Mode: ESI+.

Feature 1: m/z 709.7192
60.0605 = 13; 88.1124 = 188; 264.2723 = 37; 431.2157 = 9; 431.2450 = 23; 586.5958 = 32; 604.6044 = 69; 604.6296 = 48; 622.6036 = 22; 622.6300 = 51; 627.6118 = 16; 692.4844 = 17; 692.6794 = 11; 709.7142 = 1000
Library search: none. Formula candidates: C45H93N2O3+ 0.08. Small ions: 88.1124 C5H14N+. Eluted at 8.6 min.

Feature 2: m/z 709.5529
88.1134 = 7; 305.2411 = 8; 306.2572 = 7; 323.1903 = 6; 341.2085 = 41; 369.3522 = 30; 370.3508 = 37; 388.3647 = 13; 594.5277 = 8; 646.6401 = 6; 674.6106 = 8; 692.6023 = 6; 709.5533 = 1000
Composition C47H74NaO3+; not identified further. This ion alone may not settle the call. Eluted at 9.1 min.

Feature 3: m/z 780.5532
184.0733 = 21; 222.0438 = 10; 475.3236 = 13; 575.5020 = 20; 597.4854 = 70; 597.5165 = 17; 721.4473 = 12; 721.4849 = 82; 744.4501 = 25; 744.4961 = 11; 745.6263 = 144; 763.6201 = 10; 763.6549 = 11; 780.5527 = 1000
Composition C42H80NNaO8P+; not identified further. This ion alone may not settle the call. Eluted at 9.1 min.

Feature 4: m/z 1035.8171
625.5198 = 91 C41H69O4+; 649.5317 = 85; 671.5132 = 57 C44H67N2O3+; 877.7073 = 83; 925.7124 = 63 C64H93O4+; 950.7016 = 48; 950.7358 = 119 C66H96NO3+ (CH11NO3 lost); 953.7483 = 272 C65H97N2O3+ (C2H10O3 lost); 975.7405 = 885 C65H99O6+ (C2H8N2 lost); 977.7579 = 759 C65H101O6+ (C2H6N2 lost); 991.7266 = 93; 1002.8121 = 59; 1018.7069 = 51; 1035.8323 = 1000
Tentative composition C67H107N2O6+. This ion alone may not settle the call. Eluted at 10.1 min.

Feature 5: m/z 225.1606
102.1339 = 22; 123.0538 = 88; 139.0463 = 26; 151.0855 = 38 C8H11N2O+ (C4H10O lost); 165.1024 = 109 C9H13N2O+ (C3H8O lost); 166.1077 = 25; 166.9453 = 25; 179.1543 = 26 C11H19N2+ (CH2O2 lost); 183.9750 = 53; 193.1330 = 275 C11H17N2O+ (CH4O lost); 197.0992 = 31; 207.1452 = 62; 208.1576 = 66 C12H20N2O+•; 225.1599 = 1000 precursor
Tentative composition C12H21N2O2+. The call may need more than this one scan. Eluted at 9.6 min.

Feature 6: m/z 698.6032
161.1314 = 35; 339.2879 = 62 C21H39O3+; 367.3322 = 42; 369.3528 = 1000 C27H45+; 370.3574 = 284; 371.3565 = 188; 385.2662 = 45; 583.5555 = 52; 638.1683 = 36; 663.5716 = 60 C45H75O3+ (H2O + NH3 lost); 663.6141 = 137; 681.4725 = 37; 681.5718 = 103; 681.6218 = 47
C45H80NO4+; most likely C45H76O4 as [M+NH4]+. No structure assigned. Eluted at 8.9 min.

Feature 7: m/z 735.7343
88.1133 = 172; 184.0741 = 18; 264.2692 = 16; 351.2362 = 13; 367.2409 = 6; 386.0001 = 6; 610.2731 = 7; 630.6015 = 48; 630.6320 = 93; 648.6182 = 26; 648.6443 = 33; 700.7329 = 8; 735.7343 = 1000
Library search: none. Formula candidates: C47H95N2O3+ 0.26. Small ions: 88.1133 C5H14N+. Eluted at 8.6 min.

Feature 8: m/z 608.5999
236.2399 = 79; 250.2520 = 274 C17H32N+; 264.2678 = 46 C18H34N+; 268.2599 = 43; 313.1457 = 45; 340.3638 = 40; 560.5944 = 40; 572.5742 = 89 C39H74NO+ (2 H2O lost); 572.5984 = 31; 590.5883 = 1000 C39H76NO2+ (H2O lost); 608.6014 = 292 precursor
Tentatively the lipid Cer 39:1;O2 (C39H77NO3, [M+H]+). Eluted at 8.3 min.

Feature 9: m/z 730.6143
327.2330 = 38; 367.3364 = 83 C27H43+; 369.3517 = 1000 C27H45+; 695.5770 = 196 C49H75O2+ (H2O + NH3 lost)
Probably CE 22:6;O, C49H76O3, as [M+NH4]+. Eluted at 9.2 min.

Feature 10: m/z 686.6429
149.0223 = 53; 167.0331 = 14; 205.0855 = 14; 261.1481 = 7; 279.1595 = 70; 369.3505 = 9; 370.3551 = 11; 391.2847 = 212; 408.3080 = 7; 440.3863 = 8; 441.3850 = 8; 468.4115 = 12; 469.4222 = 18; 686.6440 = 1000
Composition C43H85NNaO3+; not identified further. This ion alone may not settle the call. Eluted at 9.2 min.

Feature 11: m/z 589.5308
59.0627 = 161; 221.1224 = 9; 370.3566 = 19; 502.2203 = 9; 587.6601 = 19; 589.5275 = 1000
Composition C37H69N2O3+; not identified further. This ion alone may not settle the call. Eluted at 8.3 min.

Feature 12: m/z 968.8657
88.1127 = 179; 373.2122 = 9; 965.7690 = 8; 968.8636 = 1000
Tentative composition C62H114NO6+. This scan alone may not settle the call. Eluted at 10.3 min.

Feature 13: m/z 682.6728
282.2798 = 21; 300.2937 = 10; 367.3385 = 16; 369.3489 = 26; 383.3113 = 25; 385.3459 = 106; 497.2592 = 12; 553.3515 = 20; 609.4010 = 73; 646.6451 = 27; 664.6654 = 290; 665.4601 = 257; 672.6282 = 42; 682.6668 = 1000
Composition C43H88NO4+; not identified further. This scan alone may not settle the call. Eluted at 9.0 min.

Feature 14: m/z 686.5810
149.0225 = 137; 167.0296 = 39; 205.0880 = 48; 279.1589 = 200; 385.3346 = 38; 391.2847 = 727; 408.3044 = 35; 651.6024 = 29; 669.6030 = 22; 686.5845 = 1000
Tentative composition C42H81KNO3+. This ion alone may not settle the call. Eluted at 8.6 min.

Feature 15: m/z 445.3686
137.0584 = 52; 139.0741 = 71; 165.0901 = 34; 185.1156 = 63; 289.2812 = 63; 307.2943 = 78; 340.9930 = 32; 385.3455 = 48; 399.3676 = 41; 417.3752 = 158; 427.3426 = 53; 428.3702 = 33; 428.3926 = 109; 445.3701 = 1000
Tentative composition C29H49O3+. Eluted at 9.1 min.

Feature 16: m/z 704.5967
301.2155 = 50 C20H29O2+; 319.2259 = 509 C20H31O3+; 369.3518 = 1000 C27H45+; 687.5693 = 817 C47H75O3+ (NH3 lost); 704.5936 = 304 precursor
Probably CE 20:5;O, C47H74O3, as [M+NH4]+. Eluted at 9.4 min.

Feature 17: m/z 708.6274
88.1113 = 19; 243.2110 = 36 C18H27+; 287.2715 = 26 C21H35+; 304.2454 = 22; 369.3538 = 602 C27H45+; 370.3518 = 84; 371.3608 = 54; 387.3628 = 20; 430.2436 = 22; 593.5076 = 22; 673.5869 = 103; 673.6406 = 32; 691.5931 = 26; 708.6320 = 1000 precursor
[M+NH4]+ of C47H78O3; a weak lead is CCCc1oc(CCCCCCCCCCC(=O)OC2CCC3(C)C(=CCC4C3CCC3(C)C(C(C)CCCC(C)C)CCC43)C2)c(C)c1C or something close to it. Eluted at 9.9 min.

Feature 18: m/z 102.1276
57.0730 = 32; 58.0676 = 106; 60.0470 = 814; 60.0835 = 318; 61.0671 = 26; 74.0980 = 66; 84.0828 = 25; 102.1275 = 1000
Tentative composition C6H16N+. Much of the strong signal is not assigned to this ion. Eluted at 9.8 min.

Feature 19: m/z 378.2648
55.0563 = 43; 83.0850 = 113 C6H11+; 100.1114 = 1000 C6H14N+; 217.0472 = 36; 218.0600 = 49; 256.9683 = 106; 281.0275 = 42; 293.1767 = 57; 297.0196 = 71; 325.2196 = 74; 343.2334 = 69; 361.3185 = 31; 378.2619 = 731 precursor
C22H36NO4+; most likely C22H35NO4 as [M+H]+. No structure assigned. This scan alone may not settle the call. Eluted at 8.3 min.
Structure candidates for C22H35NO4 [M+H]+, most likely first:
  CCCCCCCCOC(=O)c1ccccc1C(=O)OCCN(CC)CC, p=0.14
  other, p=0.86

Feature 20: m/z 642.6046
341.3062 = 239 C21H41O3+; 607.5668 = 1000 C39H75O4+ (H2O + NH3 lost); 625.5823 = 31; 642.6064 = 224 precursor
Tentative composition C39H80NO5+. Eluted at 8.9 min.

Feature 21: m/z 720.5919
243.2039 = 32; 313.1471 = 34; 317.2124 = 45 C20H29O3+; 335.2225 = 70 C20H31O4+; 369.3515 = 773 C27H45+; 579.5331 = 200 C37H71O4+; 616.1750 = 37; 618.2128 = 25; 634.6511 = 38; 685.5565 = 71 C47H73O3+ (H2O + NH3 lost); 685.5986 = 47; 703.5615 = 71 C47H75O4+ (NH3 lost); 703.5991 = 25; 720.5927 = 1000 precursor
[M+NH4]+ of C47H74O4; best candidate, uncertain: CCCCCC(O)C=CC1C(=O)C=CC1CC=CCCCC(=O)OC1CCC2(C)C(=CCC3C2CCC2(C)C(C(C)CCCC(C)C)CCC32)C1. Likely class: Steroids and steroid derivatives. Eluted at 9.1 min.
Structure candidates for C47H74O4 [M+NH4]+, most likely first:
  CCCCCC(O)C=CC1C(=O)C=CC1CC=CCCCC(=O)OC1CCC2(C)C(=CCC3C2CCC2(C)C(C(C)CCCC(C)C)CCC32)C1, p=0.58
  other, p=0.42

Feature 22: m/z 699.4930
429.2280 = 8; 429.3044 = 11; 579.5364 = 172 C35H72NaO4+; 595.1909 = 9; 601.5164 = 232 C37H70NaO4+ (H3PO4 lost); 639.1663 = 60; 697.2426 = 10; 699.4945 = 1000 precursor
C37H73NaO8P+; most likely C37H73O8P as [M+Na]+. No structure assigned. Eluted at 9.1 min.

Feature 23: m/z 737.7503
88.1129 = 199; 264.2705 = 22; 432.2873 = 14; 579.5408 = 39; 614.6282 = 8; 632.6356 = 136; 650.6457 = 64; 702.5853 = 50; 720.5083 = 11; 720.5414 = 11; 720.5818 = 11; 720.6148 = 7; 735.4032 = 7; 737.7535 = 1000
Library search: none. Formula candidates: C47H97N2O3+ 0.21. Small ions: 88.1129 C5H14N+. Eluted at 9.0 min.

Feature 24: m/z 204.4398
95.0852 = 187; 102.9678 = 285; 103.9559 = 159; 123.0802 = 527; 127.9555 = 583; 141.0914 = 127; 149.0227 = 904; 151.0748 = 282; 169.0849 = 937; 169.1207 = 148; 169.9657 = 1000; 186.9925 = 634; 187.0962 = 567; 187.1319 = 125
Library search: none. No formula scored well. Eluted at 8.7 min.

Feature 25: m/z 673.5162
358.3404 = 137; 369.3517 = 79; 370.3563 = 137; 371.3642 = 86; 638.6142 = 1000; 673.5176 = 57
Reads as inorganic or metal-containing ion. This scan alone may not settle the call. Eluted at 9.3 min.

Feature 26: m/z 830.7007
184.0726 = 110 C5H15NO4P+; 369.3529 = 16 C27H45+; 647.5058 = 6 C36H72O7P+; 771.4978 = 5; 830.7034 = 1000 precursor
Probably PC O-40:1, C48H96NO7P, as [M+H]+. Eluted at 8.7 min.

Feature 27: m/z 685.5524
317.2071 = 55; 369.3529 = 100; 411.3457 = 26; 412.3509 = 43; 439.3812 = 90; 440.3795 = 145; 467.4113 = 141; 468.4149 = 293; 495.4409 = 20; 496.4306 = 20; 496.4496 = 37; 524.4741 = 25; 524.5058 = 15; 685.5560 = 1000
Composition C45H74NaO3+; not identified further. This ion alone may not settle the call. Eluted at 9.1 min.

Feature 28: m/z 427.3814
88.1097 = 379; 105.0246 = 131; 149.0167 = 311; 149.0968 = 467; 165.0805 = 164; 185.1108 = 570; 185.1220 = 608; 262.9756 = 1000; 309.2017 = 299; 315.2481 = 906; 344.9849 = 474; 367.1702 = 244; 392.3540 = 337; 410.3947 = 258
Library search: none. No formula scored well. Small ions: 149.0968 C10H13O+. Eluted at 10.1 min.

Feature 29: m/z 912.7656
88.1120 = 22; 575.5036 = 167 C37H67O4+; 577.5164 = 58 C37H69O4+; 599.5023 = 27 C39H67O4+; 601.5221 = 24 C39H69O4+; 603.5305 = 18 C39H71O4+; 639.4973 = 46 C41H67O5+; 641.5275 = 20; 819.5191 = 18; 830.5671 = 21; 895.7212 = 17; 895.7472 = 27; 897.6907 = 21; 912.7690 = 1000 precursor
Tentative composition C57H102NO7+. Eluted at 9.7 min.

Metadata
Source: Mus musculus
Run details: strain: C57BL/6; treatment: high-fat diet, diet reversed to control; time: 24 weeks of age; material: plasma
Dataset: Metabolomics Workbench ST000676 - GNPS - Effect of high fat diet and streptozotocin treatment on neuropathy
